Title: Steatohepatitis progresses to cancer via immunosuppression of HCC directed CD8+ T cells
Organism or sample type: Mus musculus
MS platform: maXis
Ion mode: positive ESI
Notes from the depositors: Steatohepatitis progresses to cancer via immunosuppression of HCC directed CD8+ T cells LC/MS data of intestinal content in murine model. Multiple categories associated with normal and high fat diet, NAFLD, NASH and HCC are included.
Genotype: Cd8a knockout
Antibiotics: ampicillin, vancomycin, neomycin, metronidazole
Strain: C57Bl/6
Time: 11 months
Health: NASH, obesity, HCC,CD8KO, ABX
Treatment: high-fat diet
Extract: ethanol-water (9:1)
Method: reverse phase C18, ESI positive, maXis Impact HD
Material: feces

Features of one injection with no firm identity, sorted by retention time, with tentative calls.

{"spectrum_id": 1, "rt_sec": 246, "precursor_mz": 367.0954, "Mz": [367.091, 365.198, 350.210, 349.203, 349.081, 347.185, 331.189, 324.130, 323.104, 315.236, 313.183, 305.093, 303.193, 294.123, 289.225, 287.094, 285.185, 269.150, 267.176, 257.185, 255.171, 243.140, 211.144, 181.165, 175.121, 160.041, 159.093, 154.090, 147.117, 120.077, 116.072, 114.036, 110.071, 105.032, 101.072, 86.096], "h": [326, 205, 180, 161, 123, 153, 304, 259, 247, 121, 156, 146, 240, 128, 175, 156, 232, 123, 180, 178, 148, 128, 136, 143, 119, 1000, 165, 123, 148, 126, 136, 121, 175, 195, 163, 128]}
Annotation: Best ion formula, uncertain: C16H19N2O6S+. This spectrum alone may not be enough to confirm it.

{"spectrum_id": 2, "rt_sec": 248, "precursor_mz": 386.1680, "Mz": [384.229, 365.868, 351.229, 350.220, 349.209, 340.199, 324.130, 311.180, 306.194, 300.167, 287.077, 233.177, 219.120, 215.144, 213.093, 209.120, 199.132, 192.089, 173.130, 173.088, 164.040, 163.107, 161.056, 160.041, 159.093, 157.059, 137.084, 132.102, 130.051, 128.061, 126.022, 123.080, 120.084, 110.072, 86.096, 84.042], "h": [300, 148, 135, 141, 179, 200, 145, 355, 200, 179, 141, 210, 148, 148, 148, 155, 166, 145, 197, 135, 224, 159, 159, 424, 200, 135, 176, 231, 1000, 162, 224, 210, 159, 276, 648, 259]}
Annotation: Mass differences fit C3H2O3 to 300.167. Fragments with one fitting formula: 86.096 C5H12N+. Commonly read as 86.096 (leucine or isoleucine immonium), though other structures fit.

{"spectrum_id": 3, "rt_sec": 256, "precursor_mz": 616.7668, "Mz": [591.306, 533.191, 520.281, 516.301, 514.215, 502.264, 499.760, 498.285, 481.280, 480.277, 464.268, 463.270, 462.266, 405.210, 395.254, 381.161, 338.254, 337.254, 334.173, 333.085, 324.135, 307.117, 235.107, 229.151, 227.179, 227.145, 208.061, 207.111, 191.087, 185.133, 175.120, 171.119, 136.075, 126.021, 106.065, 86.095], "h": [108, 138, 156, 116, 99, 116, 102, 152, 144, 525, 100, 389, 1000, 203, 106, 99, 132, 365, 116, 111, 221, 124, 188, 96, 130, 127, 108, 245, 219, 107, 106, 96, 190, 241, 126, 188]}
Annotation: Fragments with one fitting formula: 86.095 C5H12N+. Commonly read as 86.095 (leucine or isoleucine immonium), though other structures fit.

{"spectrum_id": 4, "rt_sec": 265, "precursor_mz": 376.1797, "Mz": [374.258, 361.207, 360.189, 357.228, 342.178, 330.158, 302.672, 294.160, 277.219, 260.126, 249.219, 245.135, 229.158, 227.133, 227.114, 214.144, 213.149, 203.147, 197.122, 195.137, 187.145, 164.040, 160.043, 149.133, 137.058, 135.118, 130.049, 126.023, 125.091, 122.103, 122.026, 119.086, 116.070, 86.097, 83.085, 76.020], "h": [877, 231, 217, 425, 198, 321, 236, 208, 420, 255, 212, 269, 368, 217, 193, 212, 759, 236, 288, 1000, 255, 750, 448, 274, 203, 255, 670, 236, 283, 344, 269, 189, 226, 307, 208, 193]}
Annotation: Fragments with one fitting formula: 149.133 C11H17+, 135.118 C10H15+, 119.086 C9H11+, 116.070 C5H10NO2+, 86.097 C5H12N+, 83.085 C6H11+. Commonly read as 86.097 (leucine or isoleucine immonium), though other structures fit.

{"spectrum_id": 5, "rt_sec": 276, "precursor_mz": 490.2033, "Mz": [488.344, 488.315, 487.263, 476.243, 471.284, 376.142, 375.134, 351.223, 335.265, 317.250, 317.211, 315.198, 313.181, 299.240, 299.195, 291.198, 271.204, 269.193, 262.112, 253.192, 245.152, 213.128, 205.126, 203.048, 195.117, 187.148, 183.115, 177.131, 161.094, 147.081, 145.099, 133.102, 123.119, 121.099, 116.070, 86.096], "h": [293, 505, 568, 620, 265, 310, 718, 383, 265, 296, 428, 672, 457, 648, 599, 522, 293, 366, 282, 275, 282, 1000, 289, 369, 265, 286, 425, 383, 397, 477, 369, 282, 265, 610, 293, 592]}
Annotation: Fragments with one fitting formula: 116.070 C5H10NO2+, 86.096 C5H12N+. Commonly read as 86.096 (leucine or isoleucine immonium), though other structures fit.

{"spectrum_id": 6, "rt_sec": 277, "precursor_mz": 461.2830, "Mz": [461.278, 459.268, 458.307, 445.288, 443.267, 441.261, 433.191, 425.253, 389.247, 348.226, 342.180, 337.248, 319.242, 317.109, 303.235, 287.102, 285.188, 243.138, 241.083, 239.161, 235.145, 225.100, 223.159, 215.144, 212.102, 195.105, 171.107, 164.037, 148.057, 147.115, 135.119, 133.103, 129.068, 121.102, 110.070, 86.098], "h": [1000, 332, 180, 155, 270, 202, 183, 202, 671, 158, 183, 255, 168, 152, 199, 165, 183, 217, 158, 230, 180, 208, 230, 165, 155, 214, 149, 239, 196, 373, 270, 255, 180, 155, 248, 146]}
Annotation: Fragments with one fitting formula: 121.102 C9H13+, 86.098 C5H12N+. Commonly read as 86.098 (leucine or isoleucine immonium), though other structures fit.

{"spectrum_id": 7, "rt_sec": 287, "precursor_mz": 361.2164, "Mz": [359.264, 359.221, 350.115, 344.182, 343.194, 341.279, 341.243, 333.087, 298.158, 295.107, 281.155, 245.112, 231.126, 230.119, 228.101, 203.125, 202.122, 201.063, 185.132, 171.118, 167.106, 167.073, 163.146, 162.041, 161.045, 160.043, 146.108, 137.133, 135.082, 133.033, 131.050, 117.031, 116.070, 105.068, 105.032, 86.098], "h": [211, 398, 150, 224, 405, 197, 204, 160, 163, 167, 146, 160, 262, 864, 224, 146, 262, 156, 252, 272, 201, 275, 238, 218, 259, 1000, 160, 306, 265, 160, 255, 143, 521, 143, 170, 163], "ion": ["", "", "", "C20H26NO4+ (NH3 lost)", "", "", "", "", "", "", "C19H21O2+ (CH8N2O2 lost)", "", "", "C14H16NO2+", "C14H14NO2+", "", "C13H16NO+", "", "C14H17+", "C13H15+", "C10H15O2+", "", "C12H19+", "", "", "", "", "C10H17+", "C9H11O+", "", "C9H7O+", "C3H5N2O3+", "C5H10NO2+", "", "C7H5O+", "C5H12N+"]}
Annotation: Best ion formula, uncertain: C20H29N2O4+. This scan alone may not settle the call.

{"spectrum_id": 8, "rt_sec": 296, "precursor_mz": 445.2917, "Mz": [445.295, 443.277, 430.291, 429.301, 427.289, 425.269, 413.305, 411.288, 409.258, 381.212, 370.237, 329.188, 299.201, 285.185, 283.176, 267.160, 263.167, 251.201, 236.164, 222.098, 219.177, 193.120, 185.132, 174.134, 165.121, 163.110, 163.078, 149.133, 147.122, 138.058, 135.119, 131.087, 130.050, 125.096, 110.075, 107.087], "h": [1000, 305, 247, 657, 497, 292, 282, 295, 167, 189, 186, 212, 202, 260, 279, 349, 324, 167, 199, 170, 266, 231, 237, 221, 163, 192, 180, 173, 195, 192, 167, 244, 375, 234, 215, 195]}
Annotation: Fragments with one fitting formula: 107.087 C8H11+.

{"spectrum_id": 9, "rt_sec": 303, "precursor_mz": 759.2882, "Mz": [759.291, 742.279, 585.266, 584.261, 583.255, 523.234, 480.273, 451.207, 437.201, 431.229, 402.177, 333.092, 299.138, 298.120, 297.124, 295.229, 285.129, 271.203, 271.142, 269.129, 251.122, 241.130, 233.133, 221.155, 209.105, 207.092, 201.126, 193.090, 183.118, 173.121, 163.089, 160.044, 138.061, 131.070, 128.062, 86.096], "h": [835, 34, 151, 283, 1000, 54, 85, 41, 43, 36, 33, 53, 133, 97, 624, 37, 51, 30, 32, 46, 43, 35, 43, 34, 35, 40, 43, 37, 34, 33, 39, 33, 36, 33, 41, 53], "ion": ["precursor", "", "", "", "C33H35N4O6+", "", "", "", "", "", "", "", "", "", "", "", "", "", "", "C16H17N2O2+", "C9H19N2O6+", "", "C18H17+", "", "", "", "C14H17O+", "", "", "", "", "", "", "", "", "C5H12N+"]}
Annotation: Ion C39H43N4O12+, likely [M+H]+ of C39H42N4O12; structure open. Likely class: Tetrapyrroles and derivatives.

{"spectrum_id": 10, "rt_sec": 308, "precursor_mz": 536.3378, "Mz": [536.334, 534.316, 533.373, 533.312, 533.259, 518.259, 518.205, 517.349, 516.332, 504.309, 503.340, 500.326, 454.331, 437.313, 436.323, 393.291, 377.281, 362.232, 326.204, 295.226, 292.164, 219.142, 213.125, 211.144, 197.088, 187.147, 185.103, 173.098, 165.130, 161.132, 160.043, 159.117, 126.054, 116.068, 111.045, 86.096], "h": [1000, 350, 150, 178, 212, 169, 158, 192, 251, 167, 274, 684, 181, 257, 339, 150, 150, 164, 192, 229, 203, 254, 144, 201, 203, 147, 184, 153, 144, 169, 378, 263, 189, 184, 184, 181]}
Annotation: Mass differences fit HF to 516.332, CH4O to 504.309. Fragments with one fitting formula: 159.117 C12H15+, 86.096 C5H12N+. Commonly read as 86.096 (leucine or isoleucine immonium), though other structures fit.

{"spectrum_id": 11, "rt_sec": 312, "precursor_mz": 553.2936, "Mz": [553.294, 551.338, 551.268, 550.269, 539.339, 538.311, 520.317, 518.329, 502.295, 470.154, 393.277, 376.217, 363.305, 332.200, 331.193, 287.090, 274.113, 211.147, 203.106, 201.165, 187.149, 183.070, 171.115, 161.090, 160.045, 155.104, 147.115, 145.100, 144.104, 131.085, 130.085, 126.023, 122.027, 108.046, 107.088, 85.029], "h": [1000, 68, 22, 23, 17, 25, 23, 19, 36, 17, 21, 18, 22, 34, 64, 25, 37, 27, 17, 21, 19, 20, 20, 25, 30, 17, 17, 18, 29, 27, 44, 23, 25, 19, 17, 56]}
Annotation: Fragments with one fitting formula: 85.029 C4H5O2+.

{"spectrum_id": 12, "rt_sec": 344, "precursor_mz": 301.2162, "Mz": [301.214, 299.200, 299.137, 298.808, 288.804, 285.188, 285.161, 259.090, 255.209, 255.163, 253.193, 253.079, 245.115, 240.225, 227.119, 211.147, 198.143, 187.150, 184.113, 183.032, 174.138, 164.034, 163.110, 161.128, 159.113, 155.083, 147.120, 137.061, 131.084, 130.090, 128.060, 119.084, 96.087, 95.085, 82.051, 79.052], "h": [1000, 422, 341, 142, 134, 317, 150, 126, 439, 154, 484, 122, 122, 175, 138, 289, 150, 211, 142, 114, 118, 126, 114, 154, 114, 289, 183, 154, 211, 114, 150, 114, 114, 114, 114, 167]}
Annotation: Best ion formula, uncertain: C20H29O2+.

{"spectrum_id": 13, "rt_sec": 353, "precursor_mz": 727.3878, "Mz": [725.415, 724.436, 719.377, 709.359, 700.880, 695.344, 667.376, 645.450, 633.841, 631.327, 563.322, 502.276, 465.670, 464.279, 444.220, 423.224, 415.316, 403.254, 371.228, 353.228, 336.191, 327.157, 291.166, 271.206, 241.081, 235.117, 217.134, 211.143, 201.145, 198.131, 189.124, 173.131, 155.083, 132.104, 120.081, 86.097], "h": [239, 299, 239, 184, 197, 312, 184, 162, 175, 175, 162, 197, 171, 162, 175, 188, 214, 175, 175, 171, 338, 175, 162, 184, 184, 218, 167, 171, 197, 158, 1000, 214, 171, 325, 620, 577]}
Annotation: Fragments with one fitting formula: 86.097 C5H12N+. Commonly read as 86.097 (leucine or isoleucine immonium), though other structures fit.

{"spectrum_id": 14, "rt_sec": 369, "precursor_mz": 516.2987, "Mz": [516.294, 514.315, 513.349, 513.304, 500.289, 499.288, 496.258, 482.290, 481.284, 480.278, 464.297, 462.269, 337.259, 328.154, 285.111, 259.093, 247.176, 239.143, 206.111, 201.165, 199.149, 191.144, 189.175, 163.106, 161.095, 160.041, 159.115, 159.092, 149.138, 137.096, 137.061, 133.104, 126.022, 123.119, 120.087, 86.095], "h": [412, 250, 417, 363, 328, 559, 328, 265, 397, 1000, 274, 274, 289, 274, 255, 323, 255, 358, 245, 289, 402, 274, 270, 245, 343, 279, 363, 284, 245, 368, 387, 529, 402, 265, 255, 343], "ion": ["precursor", "", "", "", "", "", "", "", "", "C26H42NO5S+ (2 H2O lost)", "C26H42NO6+ (H4OS lost)", "C26H40NO4S+ (3 H2O lost)", "", "", "", "", "", "C17H19O+", "", "", "C15H19+", "C13H19O+", "", "", "C11H13O+", "C9H6NO2+", "C12H15+", "", "", "C9H13O+", "C8H9O2+", "C7H17S+", "C2H8NO3S+", "", "", "C5H12N+"]}
Annotation: Best ion formula, uncertain: C26H46NO7S+. Likely class: Steroids and steroid derivatives.

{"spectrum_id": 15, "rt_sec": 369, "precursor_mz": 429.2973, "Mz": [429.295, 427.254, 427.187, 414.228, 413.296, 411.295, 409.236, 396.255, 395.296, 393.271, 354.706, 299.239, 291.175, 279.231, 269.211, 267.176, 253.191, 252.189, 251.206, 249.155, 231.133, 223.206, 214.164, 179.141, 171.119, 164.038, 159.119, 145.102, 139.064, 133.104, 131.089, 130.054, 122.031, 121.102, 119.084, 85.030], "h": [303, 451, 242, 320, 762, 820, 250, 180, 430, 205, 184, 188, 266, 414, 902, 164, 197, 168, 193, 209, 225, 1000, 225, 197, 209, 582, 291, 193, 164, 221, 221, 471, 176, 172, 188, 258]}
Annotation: Best ion formula, uncertain: C27H41O4+. This scan alone may not settle the call. Much of the strong signal is not assigned to this ion.

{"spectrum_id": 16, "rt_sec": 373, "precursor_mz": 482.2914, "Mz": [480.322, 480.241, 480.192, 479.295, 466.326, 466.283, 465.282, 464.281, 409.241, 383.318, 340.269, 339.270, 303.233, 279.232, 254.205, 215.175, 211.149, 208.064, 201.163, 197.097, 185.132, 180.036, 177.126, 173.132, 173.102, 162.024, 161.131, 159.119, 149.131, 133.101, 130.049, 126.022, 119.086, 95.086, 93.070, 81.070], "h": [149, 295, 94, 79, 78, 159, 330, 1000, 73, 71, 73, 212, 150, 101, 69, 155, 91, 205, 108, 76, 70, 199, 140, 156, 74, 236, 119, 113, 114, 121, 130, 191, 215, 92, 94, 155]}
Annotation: Mass differences fit H2O to 464.281. Fragments with one fitting formula: 95.086 C7H11+.
